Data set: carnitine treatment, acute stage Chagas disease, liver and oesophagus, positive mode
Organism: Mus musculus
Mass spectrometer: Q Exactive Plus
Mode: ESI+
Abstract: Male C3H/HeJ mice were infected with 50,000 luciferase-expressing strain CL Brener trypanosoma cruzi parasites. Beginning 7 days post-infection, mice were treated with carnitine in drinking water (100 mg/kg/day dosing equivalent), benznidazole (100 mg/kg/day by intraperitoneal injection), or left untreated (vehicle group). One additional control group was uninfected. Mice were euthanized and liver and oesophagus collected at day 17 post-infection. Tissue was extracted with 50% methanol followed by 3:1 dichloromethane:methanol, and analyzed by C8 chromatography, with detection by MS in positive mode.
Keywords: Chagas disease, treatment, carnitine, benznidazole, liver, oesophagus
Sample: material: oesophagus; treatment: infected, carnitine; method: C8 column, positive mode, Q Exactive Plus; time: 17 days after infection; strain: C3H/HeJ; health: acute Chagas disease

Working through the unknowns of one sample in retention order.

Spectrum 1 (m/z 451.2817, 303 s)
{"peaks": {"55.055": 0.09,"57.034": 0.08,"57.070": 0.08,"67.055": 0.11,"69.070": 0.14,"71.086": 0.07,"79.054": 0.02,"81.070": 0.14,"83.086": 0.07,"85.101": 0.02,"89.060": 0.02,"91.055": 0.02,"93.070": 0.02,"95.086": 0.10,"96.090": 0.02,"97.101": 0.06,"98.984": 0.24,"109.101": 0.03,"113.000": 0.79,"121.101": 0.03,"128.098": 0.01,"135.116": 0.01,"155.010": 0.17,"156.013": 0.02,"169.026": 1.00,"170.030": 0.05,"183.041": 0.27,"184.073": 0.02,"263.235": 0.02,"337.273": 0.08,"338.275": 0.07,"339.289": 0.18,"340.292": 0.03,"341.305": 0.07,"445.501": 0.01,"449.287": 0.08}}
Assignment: [M+H]+ of C22H43O7P; a weak lead is CCCCCCCCC=CCCCCCCCC(=O)OCC(O)COP(=O)(O)OC or something close to it. Class: Glycerophospholipids.
Ranked candidates for C22H43O7P [M+H]+: 30% CCCCCCCCC=CCCCCCCCC(=O)OCC(O)COP(=O)(O)OC | 7% CCCCCCCCC=CCCCCCCCC(=O)OC(CO)COP(=O)(O)OC | 63% none of these
Annotated peaks: 55.055: C4H7+ | 57.034: C3H5O+ | 57.070: C4H9+ | 67.055: C5H7+ | 69.070: C5H9+ | 71.086: C5H11+ | 81.070: C6H9+ | 83.086: C6H11+ | 95.086: C7H11+ | 97.101: C7H13+ | 98.984: H4O4P+ | 113.000: CH6O4P+ | 155.010: C3H8O5P+ | 169.026: C4H10O5P+ | 183.041: C5H12O5P+ | 337.273: C21H37O3+ | 339.289: C21H39O3+ | 341.305: C21H41O3+

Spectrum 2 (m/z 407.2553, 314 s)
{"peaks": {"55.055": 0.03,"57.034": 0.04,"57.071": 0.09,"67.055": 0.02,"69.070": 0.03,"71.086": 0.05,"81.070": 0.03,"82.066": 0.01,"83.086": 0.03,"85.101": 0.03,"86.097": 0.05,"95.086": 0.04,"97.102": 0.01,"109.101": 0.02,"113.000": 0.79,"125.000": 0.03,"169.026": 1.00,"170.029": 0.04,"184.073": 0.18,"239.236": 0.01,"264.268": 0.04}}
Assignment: Ion C20H40O6P+, likely [M+H]+ of C20H39O6P; structure open.
Ranked candidates: 16% CCCCCCCCCCCCCCCC(=O)OCC1COP(=O)(OC)O1 as [M+H]+ (in silico) | 9% CCCCCCCCCCCCCCCC(=O)OCC(O)COP(=O)(O)OC as [M+H-H2O]+ | 75% none of these
Annotated peaks: 57.071: C4H9+ | 71.086: C5H11+ | 95.086: C7H11+ | 113.000: CH6O4P+ | 169.026: C4H10O5P+

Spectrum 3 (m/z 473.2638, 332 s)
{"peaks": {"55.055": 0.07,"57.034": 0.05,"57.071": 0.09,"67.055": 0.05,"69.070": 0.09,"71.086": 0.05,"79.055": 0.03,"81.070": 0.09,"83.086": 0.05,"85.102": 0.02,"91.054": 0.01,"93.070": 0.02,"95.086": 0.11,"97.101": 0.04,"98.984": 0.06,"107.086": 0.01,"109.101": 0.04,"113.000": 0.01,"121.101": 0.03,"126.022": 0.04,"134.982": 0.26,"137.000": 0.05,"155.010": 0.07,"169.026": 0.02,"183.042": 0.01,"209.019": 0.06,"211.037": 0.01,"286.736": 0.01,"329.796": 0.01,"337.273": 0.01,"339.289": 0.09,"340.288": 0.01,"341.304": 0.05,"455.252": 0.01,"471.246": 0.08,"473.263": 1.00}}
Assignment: Best ion formula, uncertain: C22H43NaO7P+. This spectrum alone may not be enough to confirm it.
Ranked candidates for C22H43O7P [M+Na]+: 25% CCCCCCCCC=CCCCCCCCC(=O)OCC(O)COP(=O)(O)OC | 18% CCCCCCCCC=CCCCCCCCC(=O)OC(CO)COP(=O)(O)OC | 57% none of these
Annotated peaks: 55.055: C4H7+ | 57.034: C3H5O+ | 57.071: C4H9+ | 67.055: C5H7+ | 69.070: C5H9+ | 71.086: C5H11+ | 79.055: C6H7+ | 81.070: C6H9+ | 83.086: C6H11+ | 85.102: C6H13+ | 91.054: C7H7+ | 93.070: C7H9+ | 95.086: C7H11+ | 97.101: C7H13+ | 107.086: C8H11+ | 109.101: C8H13+ | 121.101: C9H13+ | 134.982: CH5NaO4P+ | 209.019: C4H11NaO6P+ | 455.252: C22H41NaO6P+ (H2O lost) | 473.263: C22H43NaO7P+ (precursor)

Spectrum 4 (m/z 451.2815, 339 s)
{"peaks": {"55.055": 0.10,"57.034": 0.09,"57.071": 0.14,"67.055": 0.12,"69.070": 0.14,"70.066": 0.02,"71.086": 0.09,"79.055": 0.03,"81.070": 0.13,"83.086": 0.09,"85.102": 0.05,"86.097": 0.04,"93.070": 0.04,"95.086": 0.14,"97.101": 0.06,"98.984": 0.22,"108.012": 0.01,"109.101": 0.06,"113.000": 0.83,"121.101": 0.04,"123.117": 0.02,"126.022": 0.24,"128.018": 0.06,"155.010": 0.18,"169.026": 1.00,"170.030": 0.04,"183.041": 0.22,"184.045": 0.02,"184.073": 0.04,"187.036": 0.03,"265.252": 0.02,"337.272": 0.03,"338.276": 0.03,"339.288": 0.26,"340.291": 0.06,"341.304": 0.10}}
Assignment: [M+H]+ of C22H43O7P; a weak lead is CCCCCCCCC=CCCCCCCCC(=O)OCC(O)COP(=O)(O)OC or something close to it.
Ranked candidates for C22H43O7P [M+H]+: 30% CCCCCCCCC=CCCCCCCCC(=O)OCC(O)COP(=O)(O)OC | 7% CCCCCCCCC=CCCCCCCCC(=O)OC(CO)COP(=O)(O)OC | 63% none of these
Annotated peaks: 55.055: C4H7+ | 57.034: C3H5O+ | 57.071: C4H9+ | 67.055: C5H7+ | 69.070: C5H9+ | 71.086: C5H11+ | 81.070: C6H9+ | 83.086: C6H11+ | 85.102: C6H13+ | 95.086: C7H11+ | 97.101: C7H13+ | 98.984: H4O4P+ | 109.101: C8H13+ | 113.000: CH6O4P+ | 121.101: C9H13+ | 155.010: C3H8O5P+ | 169.026: C4H10O5P+ | 183.041: C5H12O5P+ | 341.304: C21H41O3+

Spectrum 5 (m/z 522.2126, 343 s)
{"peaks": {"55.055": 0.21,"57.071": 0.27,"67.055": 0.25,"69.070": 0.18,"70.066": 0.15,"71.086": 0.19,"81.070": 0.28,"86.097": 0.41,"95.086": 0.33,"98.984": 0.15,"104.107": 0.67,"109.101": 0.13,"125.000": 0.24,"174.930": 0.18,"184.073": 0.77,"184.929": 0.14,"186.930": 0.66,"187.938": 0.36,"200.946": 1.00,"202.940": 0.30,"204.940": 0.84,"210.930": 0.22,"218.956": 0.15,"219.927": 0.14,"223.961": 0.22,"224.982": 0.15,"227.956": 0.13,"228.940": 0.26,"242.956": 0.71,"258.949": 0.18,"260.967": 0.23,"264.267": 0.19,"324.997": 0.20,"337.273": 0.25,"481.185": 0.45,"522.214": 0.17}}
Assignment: By mass alone: 109.101 C8H13+, 104.107 C5H14NO+, 95.086 C7H11+, 86.097 C5H12N+, 81.070 C6H9+, 71.086 C5H11+, 70.066 C4H8N+, 69.070 C5H9+, 67.055 C5H7+, 57.071 C4H9+, 55.055 C4H7+. Often a marker: 104.107 (choline); isomers are possible. Formula: undetermined. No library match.

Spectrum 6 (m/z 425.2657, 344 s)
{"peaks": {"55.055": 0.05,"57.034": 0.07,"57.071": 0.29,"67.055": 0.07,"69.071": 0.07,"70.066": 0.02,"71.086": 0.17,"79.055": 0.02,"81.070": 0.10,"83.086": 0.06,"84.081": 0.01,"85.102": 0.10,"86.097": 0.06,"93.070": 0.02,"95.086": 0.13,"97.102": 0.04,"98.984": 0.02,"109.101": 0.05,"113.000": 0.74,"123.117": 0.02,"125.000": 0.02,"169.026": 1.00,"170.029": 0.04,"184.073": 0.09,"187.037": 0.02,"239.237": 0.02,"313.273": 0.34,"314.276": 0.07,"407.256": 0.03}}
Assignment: [M+H]+ of C20H41O7P; a weak lead is CCCCCCCCCCCCCCCC(=O)OCC(O)COP(=O)(O)OC or something close to it. Class: Glycerophospholipids.
Ranked candidates for C20H41O7P [M+H]+: 68% CCCCCCCCCCCCCCCC(=O)OCC(O)COP(=O)(O)OC | 3% CCCCCCCCCCCCCCCC(=O)OC(CO)COP(=O)(O)OC (in silico) | 29% none of these
Annotated peaks: 55.055: C4H7+ | 57.034: C3H5O+ | 57.071: C4H9+ | 67.055: C5H7+ | 69.071: C5H9+ | 71.086: C5H11+ | 81.070: C6H9+ | 83.086: C6H11+ | 85.102: C6H13+ | 95.086: C7H11+ | 109.101: C8H13+ | 113.000: CH6O4P+ | 169.026: C4H10O5P+ | 313.273: C19H37O3+

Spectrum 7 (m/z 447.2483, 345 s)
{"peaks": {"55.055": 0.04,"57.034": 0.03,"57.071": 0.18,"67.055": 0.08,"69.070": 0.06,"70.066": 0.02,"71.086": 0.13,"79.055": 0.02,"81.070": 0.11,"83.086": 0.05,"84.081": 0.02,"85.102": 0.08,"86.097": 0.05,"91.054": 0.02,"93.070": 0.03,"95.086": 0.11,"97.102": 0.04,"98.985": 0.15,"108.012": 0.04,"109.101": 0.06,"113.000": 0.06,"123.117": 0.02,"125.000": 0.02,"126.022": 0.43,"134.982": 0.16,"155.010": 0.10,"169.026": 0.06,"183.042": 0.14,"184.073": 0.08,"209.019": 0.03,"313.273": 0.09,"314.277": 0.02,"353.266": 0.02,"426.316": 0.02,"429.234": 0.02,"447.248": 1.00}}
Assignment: By mass alone: 109.101 C8H13+, 97.102 C7H13+, 95.086 C7H11+, 93.070 C7H9+, 86.097 C5H12N+, 85.102 C6H13+, 83.086 C6H11+, 81.070 C6H9+, 71.086 C5H11+, 69.070 C5H9+, 67.055 C5H7+, 57.071 C4H9+, 57.034 C3H5O+, 55.055 C4H7+. Formula: undetermined. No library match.

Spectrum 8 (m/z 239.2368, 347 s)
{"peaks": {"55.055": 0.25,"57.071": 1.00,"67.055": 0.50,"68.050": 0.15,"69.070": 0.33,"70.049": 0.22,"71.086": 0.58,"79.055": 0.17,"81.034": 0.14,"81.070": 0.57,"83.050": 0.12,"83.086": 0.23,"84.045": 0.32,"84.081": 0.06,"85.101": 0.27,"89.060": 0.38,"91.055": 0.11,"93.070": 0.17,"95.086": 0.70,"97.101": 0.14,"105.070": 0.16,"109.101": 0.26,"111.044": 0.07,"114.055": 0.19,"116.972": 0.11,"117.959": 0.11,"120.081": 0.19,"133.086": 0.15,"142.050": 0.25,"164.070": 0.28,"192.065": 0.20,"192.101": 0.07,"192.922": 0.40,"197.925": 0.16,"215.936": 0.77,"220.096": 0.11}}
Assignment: By mass alone: 109.101 C8H13+, 97.101 C7H13+, 95.086 C7H11+, 85.101 C6H13+, 83.086 C6H11+, 83.050 C5H7O+, 81.070 C6H9+, 71.086 C5H11+, 69.070 C5H9+, 67.055 C5H7+, 57.071 C4H9+, 55.055 C4H7+. Formula: undetermined. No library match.

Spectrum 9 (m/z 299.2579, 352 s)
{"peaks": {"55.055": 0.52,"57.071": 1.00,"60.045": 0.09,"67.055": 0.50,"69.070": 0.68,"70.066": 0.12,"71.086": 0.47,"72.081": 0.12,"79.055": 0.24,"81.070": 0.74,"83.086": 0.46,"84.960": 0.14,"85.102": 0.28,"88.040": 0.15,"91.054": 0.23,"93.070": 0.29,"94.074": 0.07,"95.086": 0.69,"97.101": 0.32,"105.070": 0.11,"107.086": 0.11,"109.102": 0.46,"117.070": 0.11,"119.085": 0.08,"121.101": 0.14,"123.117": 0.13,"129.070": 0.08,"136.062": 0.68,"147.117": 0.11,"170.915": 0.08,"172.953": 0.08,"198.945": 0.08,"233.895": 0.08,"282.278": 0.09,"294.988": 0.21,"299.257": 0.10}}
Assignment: By mass alone: 123.117 C9H15+, 109.102 C8H13+, 97.101 C7H13+, 95.086 C7H11+, 93.070 C7H9+, 91.054 C7H7+, 88.040 C3H6NO2+, 85.102 C6H13+, 83.086 C6H11+, 81.070 C6H9+, 79.055 C6H7+, 72.081 C4H10N+, 71.086 C5H11+, 70.066 C4H8N+, 69.070 C5H9+, 67.055 C5H7+, 60.045 C2H6NO+, 57.071 C4H9+, 55.055 C4H7+. Often a marker: 91.054 (benzyl or tropylium); isomers are possible. Formula: undetermined. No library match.

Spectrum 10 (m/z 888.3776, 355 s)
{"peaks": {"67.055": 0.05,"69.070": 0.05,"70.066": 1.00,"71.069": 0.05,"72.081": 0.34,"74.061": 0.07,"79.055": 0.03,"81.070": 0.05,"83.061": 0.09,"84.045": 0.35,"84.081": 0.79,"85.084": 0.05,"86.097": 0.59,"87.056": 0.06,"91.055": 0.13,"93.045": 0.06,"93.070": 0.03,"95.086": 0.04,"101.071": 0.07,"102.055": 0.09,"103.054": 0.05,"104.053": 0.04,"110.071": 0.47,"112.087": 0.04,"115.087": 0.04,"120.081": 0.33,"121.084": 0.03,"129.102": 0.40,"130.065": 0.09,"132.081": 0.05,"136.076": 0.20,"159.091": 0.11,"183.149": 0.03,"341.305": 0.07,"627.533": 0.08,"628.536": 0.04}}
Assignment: By mass alone: 159.091 C10H11N2+, 132.081 C9H10N+, 130.065 C9H8N+, 120.081 C8H10N+, 110.071 C5H8N3+, 102.055 C4H8NO2+, 101.071 C4H9N2O+, 93.045 C5H5N2+, 91.055 C7H7+, 87.056 C3H7N2O+, 86.097 C5H12N+, 84.081 C5H10N+, 84.045 C4H6NO+, 83.061 C4H7N2+, 74.061 C3H8NO+, 72.081 C4H10N+, 70.066 C4H8N+, 69.070 C5H9+. Often a marker: 120.081 (phenylalanine immonium), 110.071 (histidine immonium), 86.097 (leucine or isoleucine immonium); isomers are possible. Formula: undetermined. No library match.

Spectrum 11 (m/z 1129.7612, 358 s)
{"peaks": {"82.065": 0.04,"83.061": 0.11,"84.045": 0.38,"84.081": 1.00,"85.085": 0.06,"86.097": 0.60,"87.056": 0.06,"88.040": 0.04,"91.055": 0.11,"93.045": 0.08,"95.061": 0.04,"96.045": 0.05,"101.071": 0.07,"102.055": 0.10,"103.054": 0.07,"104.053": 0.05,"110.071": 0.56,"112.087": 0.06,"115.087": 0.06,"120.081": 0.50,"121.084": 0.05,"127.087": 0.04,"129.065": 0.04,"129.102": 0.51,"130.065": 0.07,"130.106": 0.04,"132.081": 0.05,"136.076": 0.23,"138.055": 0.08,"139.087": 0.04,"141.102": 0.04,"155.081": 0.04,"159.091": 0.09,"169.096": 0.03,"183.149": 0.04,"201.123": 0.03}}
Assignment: By mass alone: 159.091 C10H11N2+, 132.081 C9H10N+, 130.065 C9H8N+, 120.081 C8H10N+, 115.087 C5H11N2O+, 112.087 C5H10N3+, 110.071 C5H8N3+, 103.054 C8H7+, 102.055 C4H8NO2+, 101.071 C4H9N2O+, 93.045 C5H5N2+, 91.055 C7H7+, 87.056 C3H7N2O+, 86.097 C5H12N+, 84.081 C5H10N+, 84.045 C4H6NO+, 83.061 C4H7N2+. Often a marker: 120.081 (phenylalanine immonium), 110.071 (histidine immonium), 86.097 (leucine or isoleucine immonium); isomers are possible. Formula: undetermined. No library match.

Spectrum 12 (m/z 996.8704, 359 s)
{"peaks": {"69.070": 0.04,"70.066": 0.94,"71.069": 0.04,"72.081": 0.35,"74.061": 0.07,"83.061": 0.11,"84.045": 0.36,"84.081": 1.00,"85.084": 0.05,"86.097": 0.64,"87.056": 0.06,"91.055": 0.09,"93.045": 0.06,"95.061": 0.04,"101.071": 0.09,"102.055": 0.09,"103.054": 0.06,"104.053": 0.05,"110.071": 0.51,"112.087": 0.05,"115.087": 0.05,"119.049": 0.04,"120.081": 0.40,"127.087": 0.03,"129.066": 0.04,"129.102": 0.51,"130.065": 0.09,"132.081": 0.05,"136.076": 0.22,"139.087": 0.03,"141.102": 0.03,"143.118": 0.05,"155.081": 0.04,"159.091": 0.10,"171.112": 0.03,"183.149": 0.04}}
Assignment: By mass alone: 159.091 C10H11N2+, 130.065 C9H8N+, 120.081 C8H10N+, 112.087 C5H10N3+, 110.071 C5H8N3+, 103.054 C8H7+, 102.055 C4H8NO2+, 101.071 C4H9N2O+, 93.045 C5H5N2+, 91.055 C7H7+, 87.056 C3H7N2O+, 86.097 C5H12N+, 84.081 C5H10N+, 84.045 C4H6NO+, 83.061 C4H7N2+, 74.061 C3H8NO+, 72.081 C4H10N+, 70.066 C4H8N+. Often a marker: 120.081 (phenylalanine immonium), 110.071 (histidine immonium), 86.097 (leucine or isoleucine immonium); isomers are possible. Formula: undetermined. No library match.

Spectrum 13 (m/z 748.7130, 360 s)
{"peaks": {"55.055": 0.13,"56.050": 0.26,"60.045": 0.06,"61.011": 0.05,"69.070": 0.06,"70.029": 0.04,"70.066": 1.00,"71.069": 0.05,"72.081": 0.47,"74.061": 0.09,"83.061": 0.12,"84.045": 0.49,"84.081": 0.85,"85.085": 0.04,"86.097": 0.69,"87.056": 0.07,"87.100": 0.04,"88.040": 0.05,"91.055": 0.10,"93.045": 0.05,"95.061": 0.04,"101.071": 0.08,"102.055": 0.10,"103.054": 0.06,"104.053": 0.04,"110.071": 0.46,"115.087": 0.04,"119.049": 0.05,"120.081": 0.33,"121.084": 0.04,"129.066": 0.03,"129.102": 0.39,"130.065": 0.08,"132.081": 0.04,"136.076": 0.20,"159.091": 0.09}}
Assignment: By mass alone: 159.091 C10H11N2+, 130.065 C9H8N+, 120.081 C8H10N+, 110.071 C5H8N3+, 103.054 C8H7+, 102.055 C4H8NO2+, 101.071 C4H9N2O+, 93.045 C5H5N2+, 91.055 C7H7+, 88.040 C3H6NO2+, 87.056 C3H7N2O+, 86.097 C5H12N+, 84.081 C5H10N+, 84.045 C4H6NO+, 83.061 C4H7N2+, 74.061 C3H8NO+, 72.081 C4H10N+, 70.066 C4H8N+, 69.070 C5H9+, 60.045 C2H6NO+, 56.050 C3H6N+, 55.055 C4H7+. Often a marker: 120.081 (phenylalanine immonium), 110.071 (histidine immonium), 84.081 (lysine or pipecolate immonium); isomers are possible. Formula: undetermined. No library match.

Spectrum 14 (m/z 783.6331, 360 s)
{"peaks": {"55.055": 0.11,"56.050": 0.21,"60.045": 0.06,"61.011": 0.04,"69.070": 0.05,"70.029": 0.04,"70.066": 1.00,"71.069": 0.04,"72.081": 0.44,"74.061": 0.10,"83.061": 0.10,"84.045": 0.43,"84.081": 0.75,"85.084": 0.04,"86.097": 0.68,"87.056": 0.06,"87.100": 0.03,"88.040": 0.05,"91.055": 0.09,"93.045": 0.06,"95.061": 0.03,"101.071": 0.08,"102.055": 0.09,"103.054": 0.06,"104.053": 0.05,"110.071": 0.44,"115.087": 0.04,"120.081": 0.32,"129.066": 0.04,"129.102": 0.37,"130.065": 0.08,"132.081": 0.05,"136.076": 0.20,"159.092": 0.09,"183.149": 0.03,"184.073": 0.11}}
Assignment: By mass alone: 159.092 C10H11N2+, 130.065 C9H8N+, 120.081 C8H10N+, 110.071 C5H8N3+, 103.054 C8H7+, 102.055 C4H8NO2+, 101.071 C4H9N2O+, 93.045 C5H5N2+, 91.055 C7H7+, 87.056 C3H7N2O+, 86.097 C5H12N+, 84.081 C5H10N+, 84.045 C4H6NO+, 83.061 C4H7N2+, 74.061 C3H8NO+, 72.081 C4H10N+, 70.066 C4H8N+, 69.070 C5H9+, 60.045 C2H6NO+, 56.050 C3H6N+, 55.055 C4H7+. Often a marker: 120.081 (phenylalanine immonium), 110.071 (histidine immonium), 84.081 (lysine or pipecolate immonium); isomers are possible. Formula: undetermined. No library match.

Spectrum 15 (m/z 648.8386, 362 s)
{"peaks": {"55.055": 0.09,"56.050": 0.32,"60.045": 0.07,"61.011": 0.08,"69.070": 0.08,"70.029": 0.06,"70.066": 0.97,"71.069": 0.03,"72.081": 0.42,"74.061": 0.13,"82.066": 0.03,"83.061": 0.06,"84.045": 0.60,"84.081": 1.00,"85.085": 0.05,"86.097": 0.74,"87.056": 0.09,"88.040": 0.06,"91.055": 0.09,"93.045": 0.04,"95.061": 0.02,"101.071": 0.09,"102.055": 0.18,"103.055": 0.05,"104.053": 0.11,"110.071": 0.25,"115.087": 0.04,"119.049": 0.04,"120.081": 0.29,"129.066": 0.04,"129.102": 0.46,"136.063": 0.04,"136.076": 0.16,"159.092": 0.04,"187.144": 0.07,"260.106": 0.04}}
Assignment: By mass alone: 120.081 C8H10N+, 110.071 C5H8N3+, 103.055 C8H7+, 102.055 C4H8NO2+, 101.071 C4H9N2O+, 91.055 C7H7+, 88.040 C3H6NO2+, 87.056 C3H7N2O+, 86.097 C5H12N+, 84.081 C5H10N+, 84.045 C4H6NO+, 83.061 C4H7N2+, 74.061 C3H8NO+, 72.081 C4H10N+, 70.066 C4H8N+, 70.029 C3H4NO+, 69.070 C5H9+, 60.045 C2H6NO+, 56.050 C3H6N+, 55.055 C4H7+. Often a marker: 120.081 (phenylalanine immonium), 110.071 (histidine immonium), 86.097 (leucine or isoleucine immonium); isomers are possible. Formula: undetermined. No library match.
